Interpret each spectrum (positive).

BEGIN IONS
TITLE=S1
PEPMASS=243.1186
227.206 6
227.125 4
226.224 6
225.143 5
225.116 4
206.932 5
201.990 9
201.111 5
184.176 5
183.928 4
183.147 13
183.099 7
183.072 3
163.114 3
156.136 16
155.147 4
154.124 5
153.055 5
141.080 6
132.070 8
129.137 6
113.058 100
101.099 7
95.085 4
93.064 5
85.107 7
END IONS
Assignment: Fragments with one fitting formula: 154.124 C9H16NO+. Retention 1.1 min.

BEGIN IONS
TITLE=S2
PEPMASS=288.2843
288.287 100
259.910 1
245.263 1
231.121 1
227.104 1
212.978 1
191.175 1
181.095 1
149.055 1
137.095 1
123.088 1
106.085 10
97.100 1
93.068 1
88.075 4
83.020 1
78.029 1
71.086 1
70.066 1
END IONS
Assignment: Fragments with one fitting formula: 88.075 C4H10NO+, 71.086 C5H11+, 70.066 C4H8N+. Retention 1.2 min.

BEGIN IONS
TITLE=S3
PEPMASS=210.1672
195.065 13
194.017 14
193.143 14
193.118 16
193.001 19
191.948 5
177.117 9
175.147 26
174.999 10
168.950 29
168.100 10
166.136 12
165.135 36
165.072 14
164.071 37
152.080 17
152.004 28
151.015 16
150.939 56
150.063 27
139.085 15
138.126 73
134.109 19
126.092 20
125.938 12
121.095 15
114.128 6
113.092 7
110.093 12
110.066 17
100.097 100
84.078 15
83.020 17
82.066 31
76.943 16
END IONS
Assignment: No confident match or formula. Retention 1.3 min.

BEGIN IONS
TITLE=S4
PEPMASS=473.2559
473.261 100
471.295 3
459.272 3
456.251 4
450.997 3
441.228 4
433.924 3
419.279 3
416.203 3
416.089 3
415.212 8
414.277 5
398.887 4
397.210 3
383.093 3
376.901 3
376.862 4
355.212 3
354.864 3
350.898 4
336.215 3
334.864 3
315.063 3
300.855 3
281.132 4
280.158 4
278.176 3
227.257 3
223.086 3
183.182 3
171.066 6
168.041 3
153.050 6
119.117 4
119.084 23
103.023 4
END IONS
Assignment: Mass differences fit CH4O to 441.228. Fragments with one fitting formula: 119.117 C5H15N2O+. Retention 1.8 min.

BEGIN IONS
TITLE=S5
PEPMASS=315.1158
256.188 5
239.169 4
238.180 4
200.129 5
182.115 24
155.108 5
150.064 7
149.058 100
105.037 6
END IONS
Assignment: Candidate ion formulas, none certain: C11H20N2NaO7+, score 0.10. Retention 2.3 min.

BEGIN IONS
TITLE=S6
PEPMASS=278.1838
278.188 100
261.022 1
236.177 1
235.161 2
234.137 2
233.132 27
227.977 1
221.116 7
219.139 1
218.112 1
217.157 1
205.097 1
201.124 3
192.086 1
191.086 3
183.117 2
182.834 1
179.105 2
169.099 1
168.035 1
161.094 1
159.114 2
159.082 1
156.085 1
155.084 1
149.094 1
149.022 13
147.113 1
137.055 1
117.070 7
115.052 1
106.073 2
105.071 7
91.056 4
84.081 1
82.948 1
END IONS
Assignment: Best ion formula, uncertain: C17H25O3+. What was isolated is the M+1 isotope of that ion. Confidence 0.63. Retention 4.1 min.

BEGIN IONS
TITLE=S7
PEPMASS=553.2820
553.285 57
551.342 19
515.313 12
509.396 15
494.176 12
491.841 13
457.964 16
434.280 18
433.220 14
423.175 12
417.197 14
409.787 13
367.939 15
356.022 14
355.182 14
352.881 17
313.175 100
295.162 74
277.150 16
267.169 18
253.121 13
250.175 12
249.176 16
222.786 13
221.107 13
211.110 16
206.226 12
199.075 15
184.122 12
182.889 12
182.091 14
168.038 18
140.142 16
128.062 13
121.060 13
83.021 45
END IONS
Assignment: Fragments with one fitting formula: 168.038 C6H6N3O3+, 140.142 C9H18N+. Retention 5.0 min.

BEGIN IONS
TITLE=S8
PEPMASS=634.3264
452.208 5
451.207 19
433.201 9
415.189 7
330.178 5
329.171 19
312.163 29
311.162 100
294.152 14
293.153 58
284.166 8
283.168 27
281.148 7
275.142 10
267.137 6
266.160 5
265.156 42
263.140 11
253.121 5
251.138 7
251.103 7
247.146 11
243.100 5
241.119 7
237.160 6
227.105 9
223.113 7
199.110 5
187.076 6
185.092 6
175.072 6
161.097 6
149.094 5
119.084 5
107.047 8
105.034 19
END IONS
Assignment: Best ion formula, uncertain: C33H48NO11+. This scan alone may not settle the call. Confidence 0.75. Retention 6.3 min.

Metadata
Organism or sample type: Euphorbia lathyris
Instrument: Maxis II q-TOF
Preparation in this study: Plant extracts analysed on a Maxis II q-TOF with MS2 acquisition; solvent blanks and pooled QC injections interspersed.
Run details: material: stem
Study: Various plant parts
Repository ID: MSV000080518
